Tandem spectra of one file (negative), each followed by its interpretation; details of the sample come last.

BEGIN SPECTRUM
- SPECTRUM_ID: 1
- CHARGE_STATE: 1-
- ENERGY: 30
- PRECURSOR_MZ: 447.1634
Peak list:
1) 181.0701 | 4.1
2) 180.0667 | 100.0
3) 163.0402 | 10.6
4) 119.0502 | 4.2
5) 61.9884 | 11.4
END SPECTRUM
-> Best ion formula, uncertain: C16H29O14-. The selected precursor is its M+2 isotope peak. Retention time: 1.4 min.

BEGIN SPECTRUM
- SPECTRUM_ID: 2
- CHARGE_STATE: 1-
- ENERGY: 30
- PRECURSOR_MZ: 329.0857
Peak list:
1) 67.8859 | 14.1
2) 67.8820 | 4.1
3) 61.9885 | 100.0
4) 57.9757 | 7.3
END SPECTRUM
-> No annotation. Retention time: 1.4 min.

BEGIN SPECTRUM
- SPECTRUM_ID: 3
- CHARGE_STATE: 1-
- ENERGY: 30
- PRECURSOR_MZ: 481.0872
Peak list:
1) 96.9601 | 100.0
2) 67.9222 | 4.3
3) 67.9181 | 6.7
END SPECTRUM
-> Reads as inorganic or metal-containing ion. Retention time: 1.4 min.

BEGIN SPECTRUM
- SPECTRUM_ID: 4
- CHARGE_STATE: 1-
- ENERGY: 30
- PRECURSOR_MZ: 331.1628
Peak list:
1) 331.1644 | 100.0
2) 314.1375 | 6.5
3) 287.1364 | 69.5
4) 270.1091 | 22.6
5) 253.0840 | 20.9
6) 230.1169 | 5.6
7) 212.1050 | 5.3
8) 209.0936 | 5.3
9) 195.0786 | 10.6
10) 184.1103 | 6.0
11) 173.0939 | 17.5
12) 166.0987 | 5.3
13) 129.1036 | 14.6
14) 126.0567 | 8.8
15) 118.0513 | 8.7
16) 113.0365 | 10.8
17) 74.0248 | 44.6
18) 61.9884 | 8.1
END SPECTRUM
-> Candidate ion formulas, none certain: C13H23N4O6- (66% of fragment height). Assuming C13H23N4O6-: main product ions: 287.1364 C11H19N4O5-, 270.1091 C11H16N3O5-, 209.0936 C10H13N2O3-, 173.0939 C7H13N2O3-, 166.0987 C8H12N3O-, 129.1036 C6H13N2O-, 126.0567 C6H8NO2-, 118.0513 C4H8NO3-, 113.0365 C4H5N2O2-, 74.0248 C2H4NO2-. Retention time: 1.4 min.

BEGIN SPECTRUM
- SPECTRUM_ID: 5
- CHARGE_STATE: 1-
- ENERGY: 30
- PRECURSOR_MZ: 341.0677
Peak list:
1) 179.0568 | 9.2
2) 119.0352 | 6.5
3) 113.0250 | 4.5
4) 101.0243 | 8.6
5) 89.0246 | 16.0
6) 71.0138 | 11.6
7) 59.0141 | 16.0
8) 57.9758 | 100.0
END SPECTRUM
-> Unknown. Retention time: 1.4 min.

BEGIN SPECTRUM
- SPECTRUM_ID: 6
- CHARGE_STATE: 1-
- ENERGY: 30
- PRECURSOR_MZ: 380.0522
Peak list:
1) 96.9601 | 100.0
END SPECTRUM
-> Reads as inorganic or metal-containing ion. Retention time: 1.5 min.

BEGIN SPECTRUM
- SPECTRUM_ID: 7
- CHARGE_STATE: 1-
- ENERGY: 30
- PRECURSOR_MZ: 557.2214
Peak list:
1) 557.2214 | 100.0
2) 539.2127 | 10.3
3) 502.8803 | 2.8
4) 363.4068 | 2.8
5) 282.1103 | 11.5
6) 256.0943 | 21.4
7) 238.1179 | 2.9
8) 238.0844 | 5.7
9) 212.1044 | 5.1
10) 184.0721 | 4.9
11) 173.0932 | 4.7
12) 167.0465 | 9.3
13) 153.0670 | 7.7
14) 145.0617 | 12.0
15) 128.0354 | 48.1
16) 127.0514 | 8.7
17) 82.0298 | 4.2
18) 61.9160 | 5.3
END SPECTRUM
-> Unassigned. Retention time: 1.5 min.

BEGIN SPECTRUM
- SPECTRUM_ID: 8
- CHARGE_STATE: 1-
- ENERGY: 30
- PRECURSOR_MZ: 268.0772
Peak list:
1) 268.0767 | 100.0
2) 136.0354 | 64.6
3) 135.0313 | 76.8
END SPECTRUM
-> Tentatively Inosine, O=c1nc[nH]c2c1ncn2C1OC(CO)C(O)C1O or a related isomer (C10H12N4O5, [M-H]-). The selected precursor is its M+1 isotope peak. Retention time: 1.5 min.

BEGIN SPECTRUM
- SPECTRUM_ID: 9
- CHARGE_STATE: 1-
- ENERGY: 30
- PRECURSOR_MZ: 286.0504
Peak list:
1) 258.0280 | 20.4
2) 67.0536 | 12.6
3) 57.9758 | 100.0 CNS-
END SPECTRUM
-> Best ion formula, uncertain: C10H12N3O5S-. Retention time: 1.5 min.

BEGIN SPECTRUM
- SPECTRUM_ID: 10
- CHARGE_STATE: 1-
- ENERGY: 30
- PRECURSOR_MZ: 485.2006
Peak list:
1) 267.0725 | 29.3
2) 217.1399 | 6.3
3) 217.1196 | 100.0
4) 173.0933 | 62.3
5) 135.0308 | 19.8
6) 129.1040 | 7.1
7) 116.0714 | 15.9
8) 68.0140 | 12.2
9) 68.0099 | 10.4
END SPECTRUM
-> Unassigned. Retention time: 1.5 min.

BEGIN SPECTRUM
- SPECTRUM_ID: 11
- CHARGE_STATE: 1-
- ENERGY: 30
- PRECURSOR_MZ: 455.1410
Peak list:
1) 455.1409 | 100.0 C17H27O14- (precursor)
2) 395.1194 | 32.1 C15H23O12- loss of C2H4O2
3) 373.9876 | 2.4
4) 282.0847 | 8.0
5) 267.0732 | 3.0
6) 177.0406 | 4.3 C6H9O6-
7) 173.0935 | 5.1
8) 150.0424 | 6.1
9) 115.0401 | 5.3 C5H7O3-
10) 103.0402 | 2.5 C4H7O3-
11) 101.0243 | 11.9 C4H5O3-
12) 89.0855 | 2.0
13) 89.0244 | 4.6 C3H5O3-
14) 87.0451 | 20.5 C4H7O2-
15) 85.0297 | 3.6 C4H5O2-
16) 73.0294 | 2.8 C3H5O2-
17) 71.0139 | 4.4 C3H3O2-
18) 59.0138 | 8.4 C2H3O2-
END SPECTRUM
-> Best ion formula, uncertain: C17H27O14-. Retention time: 1.5 min.

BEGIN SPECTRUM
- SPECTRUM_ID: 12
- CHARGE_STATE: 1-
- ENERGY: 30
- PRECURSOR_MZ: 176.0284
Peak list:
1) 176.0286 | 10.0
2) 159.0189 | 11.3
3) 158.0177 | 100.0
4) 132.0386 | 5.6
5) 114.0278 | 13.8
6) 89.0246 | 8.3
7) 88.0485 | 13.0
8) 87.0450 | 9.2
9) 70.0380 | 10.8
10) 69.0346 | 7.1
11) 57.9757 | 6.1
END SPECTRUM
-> Composition C6H7O6-; not identified further. The selected precursor is its M+1 isotope peak. Retention time: 1.5 min.

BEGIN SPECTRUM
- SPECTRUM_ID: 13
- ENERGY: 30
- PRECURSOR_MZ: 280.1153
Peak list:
1) 228.8733 | 4.3
2) 218.7730 | 5.5
3) 200.1947 | 4.2
4) 182.7855 | 4.4
5) 148.8872 | 4.2
6) 145.0626 | 5.8 C5H9N2O3-
7) 61.9884 | 100.0
END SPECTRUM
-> Best ion formula, uncertain: C9H18N3O7-. Likely class: Carboxylic acids and derivatives. Retention time: 1.5 min.

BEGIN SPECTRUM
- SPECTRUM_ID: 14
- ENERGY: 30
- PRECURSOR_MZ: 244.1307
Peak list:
1) 244.1306 | 10.4 C10H18N3O4- (precursor)
2) 227.1040 | 30.3 C10H15N2O4- loss of NH3
3) 183.1139 | 21.2 C9H15N2O2- loss of CH3NO2
4) 157.1348 | 10.3 C8H17N2O- loss of C2HNO3
5) 130.0874 | 6.2 C6H12NO2-
6) 128.0353 | 13.9 C5H6NO3-
7) 116.0717 | 100.0 C5H10NO2-
8) 88.0405 | 6.9 C3H6NO2-
END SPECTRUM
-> Tentatively Glutaminyl-Valine, CC(C)C(NC(=O)C(N)CCC(N)=O)C(=O)O or a related isomer (C10H19N3O4, [M-H]-). Likely class: Carboxylic acids and derivatives. Retention time: 1.5 min.
Candidates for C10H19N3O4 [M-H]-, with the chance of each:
  0.40 Glutaminyl-Valine, CC(C)C(NC(=O)C(N)CCC(N)=O)C(=O)O
  0.60 none of these

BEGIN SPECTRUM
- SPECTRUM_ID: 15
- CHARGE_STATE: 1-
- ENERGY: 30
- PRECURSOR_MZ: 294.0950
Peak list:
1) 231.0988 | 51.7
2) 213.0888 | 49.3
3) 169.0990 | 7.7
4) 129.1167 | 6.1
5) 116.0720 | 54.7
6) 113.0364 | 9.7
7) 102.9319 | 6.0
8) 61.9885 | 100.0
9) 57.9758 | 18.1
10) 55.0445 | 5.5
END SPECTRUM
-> Candidate ion formulas, none certain: C9H16N3O8- (64% of fragment height). Assuming C9H16N3O8-: peaks explained: 169.0990 C8H13N2O2-, 116.0720 C5H10NO2-, 113.0364 C4H5N2O2-. Retention time: 1.6 min.

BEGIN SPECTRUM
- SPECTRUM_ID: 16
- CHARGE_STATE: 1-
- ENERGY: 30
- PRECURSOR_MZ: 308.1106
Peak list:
1) 245.1146 | 100.0
2) 227.1048 | 13.6
3) 162.0233 | 13.0
4) 148.8244 | 8.3
5) 128.0600 | 7.8
6) 128.0353 | 13.0 C5H6NO3-
7) 127.0404 | 15.3 C6H7O3-
8) 116.0717 | 42.4 C5H10NO2-
9) 87.0088 | 8.1 C3H3O3-
10) 85.0294 | 10.9 C4H5O2-
11) 61.9884 | 79.8
END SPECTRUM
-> Best ion formula, uncertain: C10H18N3O8-. Likely class: Carboxylic acids and derivatives. Retention time: 1.6 min.

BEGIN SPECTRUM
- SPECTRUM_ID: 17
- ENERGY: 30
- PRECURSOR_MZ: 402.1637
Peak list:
1) 402.1629 | 76.3 C15H24N5O8- (precursor)
2) 384.1534 | 100.0 C15H22N5O7- loss of H2O
3) 367.1264 | 76.6 C15H19N4O7- loss of H2O + NH3
4) 267.0738 | 33.9 C10H11N4O5-
5) 250.0473 | 65.1 C12H10O6-•
6) 213.0879 | 24.1 C9H13N2O4-
7) 196.0633 | 11.4 C10H6N5-
8) 171.0411 | 20.5 C6H7N2O4-
9) 170.0569 | 21.0 C6H8N3O3-
10) 153.0308 | 55.4 C6H5N2O3-
11) 116.0718 | 61.8 C5H10NO2-
12) 113.0359 | 17.4 C4H5N2O2-
13) 110.0249 | 10.8 C5H4NO2-
14) 109.0171 | 10.9 C5H3NO2-•
15) 98.0249 | 47.6 C4H4NO2-
16) 96.0091 | 34.9 C4H2NO2-
17) 59.9715 | 17.7
18) 57.9758 | 10.5
END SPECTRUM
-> Best ion formula, uncertain: C15H24N5O8-. Retention time: 1.6 min.

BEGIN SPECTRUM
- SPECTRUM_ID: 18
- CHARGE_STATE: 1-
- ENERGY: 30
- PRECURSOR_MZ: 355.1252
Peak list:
1) 145.0507 | 100.0 C6H9O4-
2) 127.0401 | 68.1 C6H7O3-
3) 109.0295 | 15.8 C6H5O2-
4) 99.0452 | 11.0 C5H7O2-
5) 99.0088 | 10.5 C4H3O3-
6) 85.0296 | 27.2 C4H5O2-
7) 83.0503 | 13.7 C5H7O-
8) 81.0346 | 7.2 C5H5O-
9) 71.0139 | 4.5 C3H3O2-
END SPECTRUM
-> Best ion formula, uncertain: C13H23O11-. Retention time: 1.7 min.

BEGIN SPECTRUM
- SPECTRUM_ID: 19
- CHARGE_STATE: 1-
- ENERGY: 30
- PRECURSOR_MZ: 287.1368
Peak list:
1) 287.1364 | 100.0 C11H19N4O5- (precursor)
2) 270.1099 | 29.4 C11H16N3O5- loss of NH3
3) 253.0833 | 40.9
4) 229.8614 | 44.1
5) 225.1358 | 5.3 C10H17N4O2- loss of CH2O3
6) 209.0939 | 8.0 C10H13N2O3- loss of CH6N2O2
7) 184.1095 | 8.0 C8H14N3O2-
8) 173.0936 | 14.9 C7H13N2O3-
9) 170.0572 | 9.5 C6H8N3O3-
10) 153.0306 | 6.9 C6H5N2O3-
11) 129.1034 | 26.7 C6H13N2O-
12) 127.0876 | 5.5 C6H11N2O-
13) 126.0673 | 7.0 C5H8N3O-
14) 116.0718 | 37.6 C5H10NO2-
15) 113.0356 | 8.4 C4H5N2O2-
16) 111.0198 | 5.3 C4H3N2O2-
17) 110.0245 | 3.4 C5H4NO2-
18) 57.9757 | 5.5
END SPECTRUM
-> C11H19N4O5-; most likely C11H20N4O5 as [M-H]-. No structure assigned. Retention time: 1.7 min.
Candidates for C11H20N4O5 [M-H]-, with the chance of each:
  0.48 Asn-Gly-Val, CC(C)C(NC(=O)CNC(=O)C(N)CC(N)=O)C(=O)O
  0.52 none of these

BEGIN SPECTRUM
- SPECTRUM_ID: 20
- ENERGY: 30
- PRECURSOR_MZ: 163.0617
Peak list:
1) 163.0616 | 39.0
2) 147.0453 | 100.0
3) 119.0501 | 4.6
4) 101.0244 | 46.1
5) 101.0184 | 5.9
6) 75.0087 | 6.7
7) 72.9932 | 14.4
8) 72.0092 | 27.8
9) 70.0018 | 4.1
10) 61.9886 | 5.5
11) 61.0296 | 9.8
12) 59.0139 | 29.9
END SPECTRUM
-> Composition C6H11O5-; not identified further. Retention time: 1.8 min.

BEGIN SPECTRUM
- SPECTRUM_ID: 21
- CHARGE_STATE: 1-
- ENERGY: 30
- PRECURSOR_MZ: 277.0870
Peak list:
1) 277.0873 | 66.5 C10H17N2O5S- (precursor)
2) 260.1036 | 6.8
3) 260.0788 | 6.1
4) 259.0760 | 97.6 C10H15N2O4S- loss of H2O
5) 229.0833 | 5.8 C9H13N2O5- loss of CH4S
6) 215.0872 | 22.3
7) 211.0736 | 8.7
8) 171.0780 | 16.6 C7H11N2O3-
9) 167.0829 | 37.6 C8H11N2O2-
10) 148.0441 | 100.0 C5H10NO2S-
11) 128.0352 | 12.4 C5H6NO3-
12) 114.0562 | 44.7 C5H8NO2-
13) 114.0195 | 5.8 C4H4NO3-
14) 107.0501 | 24.2 C7H7O-
15) 71.8786 | 4.6
16) 54.0360 | 4.7
END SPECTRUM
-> [M-H]- of C10H18N2O5S; probably gamma-Glutamylmethionine, CSCCC(NC(=O)CCC(N)C(=O)O)C(=O)O or a near isomer. Likely class: Carboxylic acids and derivatives. Retention time: 1.8 min.
Candidates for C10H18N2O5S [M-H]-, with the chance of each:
  0.30 Glu-Met, CSCCC(NC(=O)C(N)CCC(=O)O)C(=O)O
  0.24 gamma-Glutamylmethionine, CSCCC(NC(=O)CCC(N)C(=O)O)C(=O)O
  0.46 none of these

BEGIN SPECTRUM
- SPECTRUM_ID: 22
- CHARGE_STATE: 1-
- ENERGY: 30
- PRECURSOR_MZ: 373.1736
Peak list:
1) 373.1734 | 100.0 C15H25N4O7- (precursor)
2) 356.1473 | 6.1 C15H22N3O7- loss of NH3
3) 355.1630 | 49.8 C15H23N4O6- loss of H2O
4) 338.1360 | 59.6 C15H20N3O6- loss of H2O + NH3
5) 337.1497 | 4.8
6) 320.1285 | 5.0
7) 258.1462 | 7.3 C11H20N3O4-
8) 214.1573 | 2.9
9) 196.1459 | 7.5 C10H18N3O-
10) 166.0871 | 16.1 C9H12NO2-
11) 165.1040 | 7.2 C9H13N2O-
12) 145.0621 | 62.0 C5H9N2O3-
13) 128.0357 | 21.1 C5H6NO3-
14) 127.0511 | 16.1 C5H7N2O2-
15) 113.0355 | 4.6 C4H5N2O2-
16) 96.0094 | 3.5 C4H2NO2-
17) 70.0297 | 2.8 C3H4NO-
18) 57.9756 | 2.6
END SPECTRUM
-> Tentatively Asp-Leu-Gln, CC(C)CC(NC(=O)C(N)CC(=O)O)C(=O)NC(CCC(N)=O)C(=O)O or a related isomer (C15H26N4O7, [M-H]-). Retention time: 2.0 min.
Candidates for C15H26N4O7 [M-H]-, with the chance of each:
  0.19 Asp-Ile-Gln, CCC(C)C(NC(=O)C(N)CC(=O)O)C(=O)NC(CCC(N)=O)C(=O)O
  0.12 Asp-Leu-Gln, CC(C)CC(NC(=O)C(N)CC(=O)O)C(=O)NC(CCC(N)=O)C(=O)O
  0.69 none of these

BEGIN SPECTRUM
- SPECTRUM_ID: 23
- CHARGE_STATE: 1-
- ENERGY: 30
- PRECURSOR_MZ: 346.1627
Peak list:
1) 346.1622 | 100.0 C14H24N3O7- (precursor)
2) 328.1521 | 12.2 C14H22N3O6- loss of H2O
3) 316.1520 | 7.6 C13H22N3O6- loss of CH2O
4) 298.1410 | 8.1 C13H20N3O5- loss of CH4O2
5) 267.0992 | 5.0 C12H15N2O5- loss of C2H9NO2
6) 266.1510 | 9.5 C13H20N3O3- loss of CH4O4
7) 254.1522 | 4.8
8) 241.1216 | 5.9
9) 223.1096 | 13.3 C11H15N2O3-
10) 205.0977 | 3.7 C11H13N2O2-
11) 180.1035 | 16.8 C10H14NO2-
12) 169.0980 | 5.6 C8H13N2O2-
13) 140.0712 | 5.0 C7H10NO2-
14) 130.0872 | 7.0 C6H12NO2-
15) 127.0515 | 5.3 C5H7N2O2-
16) 104.0352 | 20.9 C3H6NO3-
17) 86.0250 | 4.5 C3H4NO2-
18) 74.0247 | 13.0 C2H4NO2-
END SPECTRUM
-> Best ion formula, uncertain: C14H24N3O7-. Retention time: 2.1 min.
Candidates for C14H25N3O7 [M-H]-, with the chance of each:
  0.14 Glu-Ile-Ser, CCC(C)C(NC(=O)C(N)CCC(=O)O)C(=O)NC(CO)C(=O)O
  0.11 Ile-Glu-Ser, CCC(C)C(N)C(=O)NC(CCC(=O)O)C(=O)NC(CO)C(=O)O
  0.08 Glu-Leu-Ser, CC(C)CC(NC(=O)C(N)CCC(=O)O)C(=O)NC(CO)C(=O)O
  0.07 Glu-Ser-Leu, CC(C)CC(NC(=O)C(CO)NC(=O)C(N)CCC(=O)O)C(=O)O
  0.06 Leu-Glu-Ser, CC(C)CC(N)C(=O)NC(CCC(=O)O)C(=O)NC(CO)C(=O)O
  0.54 none of these

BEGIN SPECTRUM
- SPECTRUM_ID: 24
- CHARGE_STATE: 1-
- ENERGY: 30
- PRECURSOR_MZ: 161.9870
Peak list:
1) 161.9868 | 31.4 C4H4NO4S- (precursor)
2) 82.0299 | 100.0 C4H4NO- loss of SO3
END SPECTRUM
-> [M-H]- of C4H5NO4S, probably Acesulfame, CC1=CC(=O)NS(=O)(=O)O1. Retention time: 2.1 min.
Candidates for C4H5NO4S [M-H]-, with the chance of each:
  0.90 Acesulfame, CC1=CC(=O)NS(=O)(=O)O1
  0.05 6-methylidene-2,2-dioxo-3H-oxathiazin-4-ol, C=C1C=C(O)NS(=O)(=O)O1
  0.05 none of these

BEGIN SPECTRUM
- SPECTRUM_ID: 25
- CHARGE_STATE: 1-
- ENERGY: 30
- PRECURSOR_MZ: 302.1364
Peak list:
1) 302.1358 | 26.0 C12H20N3O6- (precursor)
2) 284.1253 | 55.6 C12H18N3O5- loss of H2O
3) 268.1018 | 5.3
4) 267.0989 | 100.0 C12H15N2O5- loss of H2O + NH3
5) 243.8586 | 4.2
6) 242.8512 | 8.2
7) 223.1103 | 6.2
8) 187.1091 | 11.2 C8H15N2O3-
9) 169.0987 | 9.4 C8H13N2O2-
10) 124.0769 | 14.3 C7H10NO-
11) 124.0403 | 14.5 C6H6NO2-
12) 116.0718 | 22.2 C5H10NO2-
13) 98.0247 | 13.2 C4H4NO2-
14) 96.0092 | 4.7 C4H2NO2-
END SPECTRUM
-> Tentatively Asp-Ala-Val, CC(NC(=O)C(N)CC(=O)O)C(=O)NC(C(=O)O)C(C)C or a related isomer (C12H21N3O6, [M-H]-). Likely class: Polypeptides. Retention time: 2.1 min.
Candidates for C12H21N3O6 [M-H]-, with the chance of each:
  0.31 Asp-Ala-Val, CC(NC(=O)C(N)CC(=O)O)C(=O)NC(C(=O)O)C(C)C
  0.04 Asp-Val-Ala, CC(NC(=O)C(NC(=O)C(N)CC(=O)O)C(C)C)C(=O)O
  0.65 none of these

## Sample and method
MS platform: Thermo Scientific Q Exactive Plus
